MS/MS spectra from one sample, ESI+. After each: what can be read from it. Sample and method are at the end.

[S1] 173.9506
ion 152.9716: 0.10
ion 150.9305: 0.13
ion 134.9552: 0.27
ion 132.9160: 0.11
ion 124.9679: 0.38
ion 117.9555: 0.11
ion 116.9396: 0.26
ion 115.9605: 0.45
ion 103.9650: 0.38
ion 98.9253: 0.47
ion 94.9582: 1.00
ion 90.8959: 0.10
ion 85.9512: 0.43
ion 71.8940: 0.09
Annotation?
Likely inorganic or metal-containing ion. Estimated probability 0.80. Retention time: 0.7 min.

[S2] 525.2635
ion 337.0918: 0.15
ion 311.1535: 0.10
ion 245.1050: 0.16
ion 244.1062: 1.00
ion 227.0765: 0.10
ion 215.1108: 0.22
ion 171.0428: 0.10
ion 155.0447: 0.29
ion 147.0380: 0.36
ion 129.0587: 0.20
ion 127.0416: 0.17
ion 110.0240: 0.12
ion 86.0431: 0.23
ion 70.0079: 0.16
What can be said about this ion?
No formula scored well. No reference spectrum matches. Retention time: 2.6 min.

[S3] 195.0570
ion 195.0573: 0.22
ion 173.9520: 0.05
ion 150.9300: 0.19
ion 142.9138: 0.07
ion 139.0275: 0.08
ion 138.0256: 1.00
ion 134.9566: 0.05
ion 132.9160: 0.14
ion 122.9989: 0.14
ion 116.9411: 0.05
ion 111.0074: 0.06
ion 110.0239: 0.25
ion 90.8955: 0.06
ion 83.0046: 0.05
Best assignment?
No formula scored well. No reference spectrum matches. Retention time: 3.7 min.

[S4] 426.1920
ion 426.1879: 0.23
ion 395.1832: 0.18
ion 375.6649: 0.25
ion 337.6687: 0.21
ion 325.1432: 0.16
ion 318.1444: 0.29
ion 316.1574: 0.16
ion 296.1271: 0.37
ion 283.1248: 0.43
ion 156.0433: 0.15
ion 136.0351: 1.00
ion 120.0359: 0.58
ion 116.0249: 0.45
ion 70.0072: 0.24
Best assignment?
No formula scored well. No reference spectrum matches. Retention time: 2.8 min.

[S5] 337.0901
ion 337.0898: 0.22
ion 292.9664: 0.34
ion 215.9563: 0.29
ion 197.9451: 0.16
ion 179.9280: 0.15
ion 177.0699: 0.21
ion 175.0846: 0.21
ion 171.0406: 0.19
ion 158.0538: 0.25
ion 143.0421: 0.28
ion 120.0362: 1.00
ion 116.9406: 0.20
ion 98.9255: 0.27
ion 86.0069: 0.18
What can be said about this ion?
Likely metal adduct ion. Estimated probability 0.54. Retention time: 2.1 min.

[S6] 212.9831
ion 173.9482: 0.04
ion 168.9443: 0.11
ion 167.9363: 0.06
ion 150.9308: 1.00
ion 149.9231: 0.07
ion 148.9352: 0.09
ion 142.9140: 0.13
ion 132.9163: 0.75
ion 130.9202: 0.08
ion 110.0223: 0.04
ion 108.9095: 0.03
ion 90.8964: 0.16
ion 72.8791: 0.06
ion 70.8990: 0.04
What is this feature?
Likely inorganic or metal-containing ion. Estimated probability 0.80. Retention time: 1.0 min.

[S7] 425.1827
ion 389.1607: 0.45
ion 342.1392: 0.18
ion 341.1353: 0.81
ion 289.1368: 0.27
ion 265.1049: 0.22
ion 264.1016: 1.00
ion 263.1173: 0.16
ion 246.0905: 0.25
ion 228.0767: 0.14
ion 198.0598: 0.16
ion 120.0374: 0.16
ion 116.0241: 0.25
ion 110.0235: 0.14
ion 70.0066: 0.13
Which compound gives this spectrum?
Losses from the precursor: 2 H2O to 389.1607. No formula scored well. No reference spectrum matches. Retention time: 2.5 min.

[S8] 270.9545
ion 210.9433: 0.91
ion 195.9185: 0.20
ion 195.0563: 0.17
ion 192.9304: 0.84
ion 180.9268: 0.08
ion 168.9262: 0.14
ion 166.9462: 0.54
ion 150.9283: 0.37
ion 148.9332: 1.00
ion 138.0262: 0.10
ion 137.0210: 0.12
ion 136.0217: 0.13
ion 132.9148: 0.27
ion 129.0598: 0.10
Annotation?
Likely inorganic or metal-containing ion. Estimated probability 0.80. Retention time: 0.5 min.

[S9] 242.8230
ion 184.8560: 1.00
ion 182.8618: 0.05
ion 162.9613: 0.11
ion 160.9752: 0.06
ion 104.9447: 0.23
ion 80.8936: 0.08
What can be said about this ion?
Likely inorganic or metal-containing ion. Estimated probability 0.80. Retention time: 7.2 min.

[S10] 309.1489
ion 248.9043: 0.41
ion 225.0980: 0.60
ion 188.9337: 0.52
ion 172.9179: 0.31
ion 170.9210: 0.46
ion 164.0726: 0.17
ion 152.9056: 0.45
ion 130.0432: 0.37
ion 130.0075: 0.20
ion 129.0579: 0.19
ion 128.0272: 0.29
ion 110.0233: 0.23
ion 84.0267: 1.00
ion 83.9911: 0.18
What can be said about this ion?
No formula scored well. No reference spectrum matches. Retention time: 0.3 min.

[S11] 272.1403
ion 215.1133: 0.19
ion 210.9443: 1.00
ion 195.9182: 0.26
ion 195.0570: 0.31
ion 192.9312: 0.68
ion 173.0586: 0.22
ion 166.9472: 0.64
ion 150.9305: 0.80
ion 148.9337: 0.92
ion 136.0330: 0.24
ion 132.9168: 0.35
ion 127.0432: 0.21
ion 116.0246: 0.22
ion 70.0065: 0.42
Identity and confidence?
No formula scored well. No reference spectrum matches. Retention time: 0.6 min.

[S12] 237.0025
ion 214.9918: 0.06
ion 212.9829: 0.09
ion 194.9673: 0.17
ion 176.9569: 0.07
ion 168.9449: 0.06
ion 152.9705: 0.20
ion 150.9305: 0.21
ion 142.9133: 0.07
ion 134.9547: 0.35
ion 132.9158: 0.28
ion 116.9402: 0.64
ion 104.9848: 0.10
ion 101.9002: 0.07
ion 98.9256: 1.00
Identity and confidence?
Likely inorganic or metal-containing ion. Estimated probability 0.80. Retention time: 2.2 min.

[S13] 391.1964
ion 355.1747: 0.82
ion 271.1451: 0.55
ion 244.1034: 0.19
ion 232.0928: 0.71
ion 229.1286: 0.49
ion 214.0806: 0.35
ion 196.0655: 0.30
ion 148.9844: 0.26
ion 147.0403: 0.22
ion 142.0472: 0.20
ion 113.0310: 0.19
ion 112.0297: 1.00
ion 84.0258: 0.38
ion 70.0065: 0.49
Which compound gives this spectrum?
Losses from the precursor: 2 H2O to 355.1747. No formula scored well. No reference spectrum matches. Retention time: 2.8 min.

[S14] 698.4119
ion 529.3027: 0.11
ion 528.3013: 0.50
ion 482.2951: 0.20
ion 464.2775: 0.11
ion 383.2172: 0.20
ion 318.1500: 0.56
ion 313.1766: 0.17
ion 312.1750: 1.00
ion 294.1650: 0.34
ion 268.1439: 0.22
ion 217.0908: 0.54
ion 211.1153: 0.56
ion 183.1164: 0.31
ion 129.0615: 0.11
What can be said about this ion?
No formula scored well. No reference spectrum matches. Retention time: 2.7 min.

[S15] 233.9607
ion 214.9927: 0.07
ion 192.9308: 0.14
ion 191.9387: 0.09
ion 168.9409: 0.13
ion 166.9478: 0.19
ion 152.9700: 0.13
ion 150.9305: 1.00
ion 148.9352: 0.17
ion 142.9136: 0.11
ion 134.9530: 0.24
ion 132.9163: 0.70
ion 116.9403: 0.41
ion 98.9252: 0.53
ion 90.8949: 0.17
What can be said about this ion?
Likely inorganic or metal-containing ion. Estimated probability 0.80. Retention time: 1.8 min.

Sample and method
Organism or sample type: Bacteroides vulgatus
Instrument: impact HD
Treatment: no supplement (control)
Strain: ATCC 8482
Time: 48 h
Extract: 50% methanol-water
Medium: diluted BHI
Setting: anaerobic
Title: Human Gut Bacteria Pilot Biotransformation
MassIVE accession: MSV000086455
